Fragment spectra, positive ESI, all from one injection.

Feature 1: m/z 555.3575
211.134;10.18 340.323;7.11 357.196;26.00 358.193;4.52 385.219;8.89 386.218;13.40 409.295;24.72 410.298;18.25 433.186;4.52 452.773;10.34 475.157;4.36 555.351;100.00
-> Composition C28H52NaO9+; not identified further. RT 3.8 min.

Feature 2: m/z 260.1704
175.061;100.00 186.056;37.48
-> Likely calcium adduct ion: CaC15H26N+. RT 5.2 min.

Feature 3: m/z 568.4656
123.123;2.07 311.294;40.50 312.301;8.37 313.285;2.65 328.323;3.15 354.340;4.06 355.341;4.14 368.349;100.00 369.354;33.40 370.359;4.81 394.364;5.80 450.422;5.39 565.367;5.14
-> Likely formula C33H61NO6 ([M+H]+, ion C33H62NO6+). RT 3.7 min.
Possible structures for C33H61NO6 [M+H]+ (probability): 22% CCCCCCCCCCCCCCCCCC(=O)OCCN1C(C)(C)CC(OC(=O)CCC(=O)O)CC1(C)C (in silico); 78% other

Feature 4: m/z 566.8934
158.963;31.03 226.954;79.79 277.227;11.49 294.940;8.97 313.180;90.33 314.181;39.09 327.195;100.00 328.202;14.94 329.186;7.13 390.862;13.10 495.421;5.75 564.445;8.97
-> Reads as inorganic or metal-containing ion. A better scan would help confirm this. RT 6.0 min.

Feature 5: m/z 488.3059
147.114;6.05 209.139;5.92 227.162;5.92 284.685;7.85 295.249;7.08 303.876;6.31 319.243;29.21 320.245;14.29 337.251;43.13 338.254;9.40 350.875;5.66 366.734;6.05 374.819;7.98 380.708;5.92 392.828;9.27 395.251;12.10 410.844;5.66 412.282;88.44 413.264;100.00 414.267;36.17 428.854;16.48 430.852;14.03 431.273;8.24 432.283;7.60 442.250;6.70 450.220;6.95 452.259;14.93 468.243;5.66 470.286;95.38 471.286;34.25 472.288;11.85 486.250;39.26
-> Assigned ions: 470.286 C26H41NNaO5+, 431.273 C24H40NaO5+, 209.139 C9H21O5+. Tentatively glycocholic acid, CC(CCC(=O)NCC(=O)O)C1CCC2C3C(O)CC4CC(O)CCC4(C)C3CC(O)C12C (C26H43NO6, [M+Na]+). Likely class: Steroids and steroid derivatives. RT 2.5 min.
Possible structures for C26H43NO6 [M+Na]+ (probability): 60% glycocholic acid, CC(CCC(=O)NCC(=O)O)C1CCC2C3C(O)CC4CC(O)CCC4(C)C3CC(O)C12C; 4% CC(CCC(=O)NCC(=O)O)C1CCC2C3(O)CCC4CC(O)CCC4(C)C3CC(O)C12C; 36% other

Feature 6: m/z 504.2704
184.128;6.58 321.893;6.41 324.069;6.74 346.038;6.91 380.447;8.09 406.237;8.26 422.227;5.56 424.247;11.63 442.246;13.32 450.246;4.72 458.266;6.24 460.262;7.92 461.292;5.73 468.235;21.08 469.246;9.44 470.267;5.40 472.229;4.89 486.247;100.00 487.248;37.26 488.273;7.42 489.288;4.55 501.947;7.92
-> Best ion formula, uncertain: C26H43KNO6+. This ion alone may not settle the call. RT 2.5 min.

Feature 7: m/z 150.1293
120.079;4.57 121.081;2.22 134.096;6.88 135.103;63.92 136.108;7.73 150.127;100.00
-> Main product ions: 134.096 C9H12N+, 120.079 C8H10N+. Best ion formula, uncertain: C10H16N+. RT 4.5 min.

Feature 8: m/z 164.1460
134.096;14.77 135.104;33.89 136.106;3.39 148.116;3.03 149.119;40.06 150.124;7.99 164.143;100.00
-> Likely formula C11H17N ([M+H]+, ion C11H18N+). RT 6.7 min.

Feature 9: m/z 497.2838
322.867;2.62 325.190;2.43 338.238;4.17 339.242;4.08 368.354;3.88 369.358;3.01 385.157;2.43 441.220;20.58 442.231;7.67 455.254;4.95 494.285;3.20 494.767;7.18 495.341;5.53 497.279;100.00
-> Composition C28H43NaO4P+; not identified further. This ion alone may not settle the call. RT 4.4 min.

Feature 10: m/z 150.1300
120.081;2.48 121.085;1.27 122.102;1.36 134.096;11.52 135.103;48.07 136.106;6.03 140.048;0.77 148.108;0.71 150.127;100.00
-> Fragments: 134.096 C9H12N+, 120.081 C8H10N+. Best ion formula, uncertain: C10H16N+. RT 5.7 min.

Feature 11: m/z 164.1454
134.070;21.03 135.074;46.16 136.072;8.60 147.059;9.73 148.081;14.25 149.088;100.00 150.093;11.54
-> Best ion formula, uncertain: C11H18N+. A better scan would help confirm this. RT 7.8 min.

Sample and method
Source given for the study: Multiple
MS platform: micrOTOF-Q II
Preparation in this study: Ethyl acetate extracts of isolate cultures; LC-MS on micrOTOF-Q II.
Study design: Soil bacterial isolates were grown in media with high or low phosphate, with or without Arabidopsis root exudate, to see how phosphate and exudate change their metabolites. Each isolate from box one of the library was extracted with ethyl acetate.
Extract: ethyl acetate
Strain: isolate 254
Treatment: root exudate added
Medium: high phosphate medium with root exudate
Keywords: Soil, Roots, Root Exudate, Phosphate
